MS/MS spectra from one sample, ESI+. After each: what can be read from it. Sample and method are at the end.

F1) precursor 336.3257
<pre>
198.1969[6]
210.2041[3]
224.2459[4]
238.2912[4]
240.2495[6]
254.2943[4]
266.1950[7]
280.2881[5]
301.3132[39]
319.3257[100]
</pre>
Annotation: The ion is C22H42NO+. A better scan would help confirm this. RT 34.1 min.

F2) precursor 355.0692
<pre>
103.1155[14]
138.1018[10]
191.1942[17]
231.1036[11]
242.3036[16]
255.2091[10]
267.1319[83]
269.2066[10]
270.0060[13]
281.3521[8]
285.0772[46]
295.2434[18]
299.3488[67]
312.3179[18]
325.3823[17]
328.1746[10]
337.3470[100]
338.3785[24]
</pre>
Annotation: Likely siloxane background ion. A better scan would help confirm this. RT 34.7 min.

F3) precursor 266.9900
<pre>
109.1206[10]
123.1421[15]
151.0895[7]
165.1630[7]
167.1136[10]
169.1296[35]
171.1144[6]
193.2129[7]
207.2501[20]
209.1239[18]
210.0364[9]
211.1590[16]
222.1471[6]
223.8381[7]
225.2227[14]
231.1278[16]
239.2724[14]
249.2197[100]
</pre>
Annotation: Likely inorganic or metal-containing ion. A better scan would help confirm this. RT 34.7 min.

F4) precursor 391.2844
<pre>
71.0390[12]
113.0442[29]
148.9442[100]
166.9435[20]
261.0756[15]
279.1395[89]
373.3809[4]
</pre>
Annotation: Ion formula probably C24H39O4+. This ion alone may not settle the call. Some main peaks are unassigned, so the spectrum may be mixed. RT 34.9 min.

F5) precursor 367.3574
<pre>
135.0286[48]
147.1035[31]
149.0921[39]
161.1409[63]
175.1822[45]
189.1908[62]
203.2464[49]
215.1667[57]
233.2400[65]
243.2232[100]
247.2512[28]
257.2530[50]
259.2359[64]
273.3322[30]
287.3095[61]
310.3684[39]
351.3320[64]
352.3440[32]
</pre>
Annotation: Ion formula probably C24H47O2+. A better scan would help confirm this. Some main peaks are unassigned, so the spectrum may be mixed. RT 35.2 min.

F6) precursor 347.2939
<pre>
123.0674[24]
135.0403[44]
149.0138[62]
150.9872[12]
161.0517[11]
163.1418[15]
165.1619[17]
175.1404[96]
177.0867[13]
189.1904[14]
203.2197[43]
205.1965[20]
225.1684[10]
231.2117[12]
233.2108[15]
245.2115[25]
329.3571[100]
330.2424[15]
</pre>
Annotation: The ion is C23H39O2+. A better scan would help confirm this. Some main peaks are unassigned, so the spectrum may be mixed. RT 35.2 min.

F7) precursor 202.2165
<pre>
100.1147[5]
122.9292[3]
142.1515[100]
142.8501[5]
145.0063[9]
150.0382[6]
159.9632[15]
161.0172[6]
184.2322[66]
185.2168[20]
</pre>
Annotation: Ion formula probably C12H28NO+. Some main peaks are unassigned, so the spectrum may be mixed. RT 35.3 min.

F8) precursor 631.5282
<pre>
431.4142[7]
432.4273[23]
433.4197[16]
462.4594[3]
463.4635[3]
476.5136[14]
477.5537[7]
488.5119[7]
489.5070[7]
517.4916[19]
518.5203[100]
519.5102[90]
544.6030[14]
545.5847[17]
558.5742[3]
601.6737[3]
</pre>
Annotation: Likely inorganic or metal-containing ion. RT 35.6 min.

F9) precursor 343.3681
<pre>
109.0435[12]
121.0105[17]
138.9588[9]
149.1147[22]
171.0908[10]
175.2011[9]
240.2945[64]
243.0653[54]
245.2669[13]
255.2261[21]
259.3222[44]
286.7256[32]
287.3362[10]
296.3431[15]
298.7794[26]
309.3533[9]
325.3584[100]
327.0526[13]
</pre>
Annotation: Neutral losses: H2O to 325.3584. RT 35.7 min.

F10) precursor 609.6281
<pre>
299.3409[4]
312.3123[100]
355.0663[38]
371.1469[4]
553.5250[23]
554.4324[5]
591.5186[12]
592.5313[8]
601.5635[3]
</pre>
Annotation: Likely siloxane background ion. A better scan would help confirm this. RT 36.1 min.

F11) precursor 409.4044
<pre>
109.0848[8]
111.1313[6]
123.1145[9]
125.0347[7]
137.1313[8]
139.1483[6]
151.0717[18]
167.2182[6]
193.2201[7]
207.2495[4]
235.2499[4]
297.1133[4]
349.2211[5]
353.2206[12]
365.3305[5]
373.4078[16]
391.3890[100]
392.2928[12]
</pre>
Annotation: Fragments with one fitting formula: 139.1483 C10H19+, 125.0347 C5H5N2O2+. RT 36.7 min.

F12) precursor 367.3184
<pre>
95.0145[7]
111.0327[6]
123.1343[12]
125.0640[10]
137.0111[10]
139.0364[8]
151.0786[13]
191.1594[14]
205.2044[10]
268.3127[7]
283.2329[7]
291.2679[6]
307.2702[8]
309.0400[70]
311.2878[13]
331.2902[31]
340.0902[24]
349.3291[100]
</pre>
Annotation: Ion formula probably C21H44NaO3+. This ion alone may not settle the call. Some main peaks are unassigned, so the spectrum may be mixed. RT 36.7 min.

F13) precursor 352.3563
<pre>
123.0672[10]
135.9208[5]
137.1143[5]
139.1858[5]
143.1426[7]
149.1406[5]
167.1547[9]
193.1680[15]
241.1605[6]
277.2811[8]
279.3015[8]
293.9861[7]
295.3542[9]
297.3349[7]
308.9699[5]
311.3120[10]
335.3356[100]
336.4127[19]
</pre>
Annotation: Fragments with one fitting formula: 143.1426 C9H19O+. RT 36.9 min.

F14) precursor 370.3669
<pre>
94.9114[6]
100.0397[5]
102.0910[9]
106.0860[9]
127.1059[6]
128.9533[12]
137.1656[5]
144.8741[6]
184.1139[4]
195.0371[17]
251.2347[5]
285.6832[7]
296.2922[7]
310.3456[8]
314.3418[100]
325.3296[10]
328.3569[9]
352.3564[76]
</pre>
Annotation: Neutral losses: H2O to 352.3564. Fragment formulas: 352.3564 C23H46NO+, 328.3569 C21H46NO+, 314.3418 C20H44NO+, 106.0860 C4H12NO2+. C23H48NO2+; most likely C23H47NO2 as [M+H]+. No structure assigned. RT 37.1 min.

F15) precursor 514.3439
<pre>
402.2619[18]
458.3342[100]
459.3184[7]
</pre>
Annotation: Ion formula probably C31H49NO3P+. This ion alone may not settle the call. RT 37.2 min.

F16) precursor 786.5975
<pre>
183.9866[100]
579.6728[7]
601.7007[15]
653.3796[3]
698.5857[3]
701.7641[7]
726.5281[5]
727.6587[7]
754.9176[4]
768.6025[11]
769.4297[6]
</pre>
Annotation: Ion formula probably C44H85NO8P+. A better scan would help confirm this. RT 37.2 min.

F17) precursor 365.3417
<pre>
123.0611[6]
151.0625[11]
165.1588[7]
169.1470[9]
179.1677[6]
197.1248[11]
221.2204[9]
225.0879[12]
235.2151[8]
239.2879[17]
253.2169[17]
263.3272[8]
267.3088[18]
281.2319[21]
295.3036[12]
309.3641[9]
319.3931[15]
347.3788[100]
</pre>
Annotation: The ion is C24H45O2+. A better scan would help confirm this. Some main peaks are unassigned, so the spectrum may be mixed. RT 38.4 min.

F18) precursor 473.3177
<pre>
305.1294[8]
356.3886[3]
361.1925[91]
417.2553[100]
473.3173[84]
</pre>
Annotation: Neutral losses: C4H8 to 417.2553. C29H46O3P+; most likely C29H45O3P as [M+H]+. No structure assigned. Likely class: Benzene and substituted derivatives. RT 38.6 min.
Structure candidates for C29H45O3P [M+H]+, most likely first: CC(C)(C)c1ccc(OP(C)(=O)Oc2ccc(C(C)(C)C)cc2C(C)(C)C)c(C(C)(C)C)c1 30% | bis(2,4-ditert-butylphenyl) methyl phosphite, COP(Oc1ccc(C(C)(C)C)cc1C(C)(C)C)Oc1ccc(C(C)(C)C)cc1C(C)(C)C 11% | Cc1cc(C(C)(C)C)c(OP(O)Oc2ccc(C(C)(C)C)cc2C(C)(C)C)c(C(C)(C)C)c1 4% | Cc1cc(C(C)(C)C)cc(C(C)(C)C)c1OP(O)Oc1ccc(C(C)(C)C)cc1C(C)(C)C 3% | none of these 52%

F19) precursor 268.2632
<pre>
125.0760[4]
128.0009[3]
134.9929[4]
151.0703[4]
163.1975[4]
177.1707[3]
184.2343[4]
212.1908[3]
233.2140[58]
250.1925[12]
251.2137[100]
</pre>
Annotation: The ion is C17H34NO+. A better scan would help confirm this. Some main peaks are unassigned, so the spectrum may be mixed. RT 38.8 min.

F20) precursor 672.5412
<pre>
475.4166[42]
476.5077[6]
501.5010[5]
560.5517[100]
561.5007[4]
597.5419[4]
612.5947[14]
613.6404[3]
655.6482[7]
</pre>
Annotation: Likely inorganic or metal-containing ion. RT 39.0 min.

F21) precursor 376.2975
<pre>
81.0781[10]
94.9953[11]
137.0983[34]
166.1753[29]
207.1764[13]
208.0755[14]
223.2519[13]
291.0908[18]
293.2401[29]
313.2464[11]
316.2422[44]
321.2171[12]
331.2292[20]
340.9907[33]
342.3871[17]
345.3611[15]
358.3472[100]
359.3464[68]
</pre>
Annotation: Ion formula probably C22H43KNO+. This ion alone may not settle the call. RT 39.0 min.

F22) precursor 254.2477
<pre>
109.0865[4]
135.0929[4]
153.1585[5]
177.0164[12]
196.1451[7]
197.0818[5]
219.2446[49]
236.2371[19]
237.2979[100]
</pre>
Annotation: Neutral losses: H2O to 236.2371. Ion formula probably C16H32NO+. Some main peaks are unassigned, so the spectrum may be mixed. RT 39.0 min.

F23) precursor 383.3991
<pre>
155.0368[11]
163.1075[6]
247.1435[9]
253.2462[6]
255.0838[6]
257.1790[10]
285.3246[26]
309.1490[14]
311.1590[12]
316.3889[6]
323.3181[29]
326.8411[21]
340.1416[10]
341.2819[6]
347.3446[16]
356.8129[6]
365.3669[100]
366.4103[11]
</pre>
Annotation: Fragments with one fitting formula: 163.1075 C6H15N2O3+. RT 39.1 min.

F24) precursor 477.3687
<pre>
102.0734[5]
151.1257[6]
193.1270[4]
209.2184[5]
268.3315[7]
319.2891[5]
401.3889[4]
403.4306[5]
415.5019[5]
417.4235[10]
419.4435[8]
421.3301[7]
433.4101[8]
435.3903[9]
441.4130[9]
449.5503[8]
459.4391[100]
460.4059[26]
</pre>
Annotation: Ion formula probably C28H49N2O4+. This ion alone may not settle the call. Some main peaks are unassigned, so the spectrum may be mixed. RT 39.2 min.

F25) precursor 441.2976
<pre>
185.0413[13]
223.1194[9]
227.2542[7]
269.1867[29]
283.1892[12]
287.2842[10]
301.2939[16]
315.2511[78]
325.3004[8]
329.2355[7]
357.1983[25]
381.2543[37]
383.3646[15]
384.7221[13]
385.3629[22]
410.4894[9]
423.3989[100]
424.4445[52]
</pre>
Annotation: The ion is C26H42NaO4+. This ion alone may not settle the call. RT 39.3 min.

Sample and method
Source: Homo sapiens
Mass spectrometer: LTQ Orbitrap Velos
This injection: method: lipidomics LC-MS/MS, positive mode, HSS T3, LTQ Orbitrap Velos; treatment: icMERS-CoV infection; time: 0 h; material: primary lung fibroblasts
Data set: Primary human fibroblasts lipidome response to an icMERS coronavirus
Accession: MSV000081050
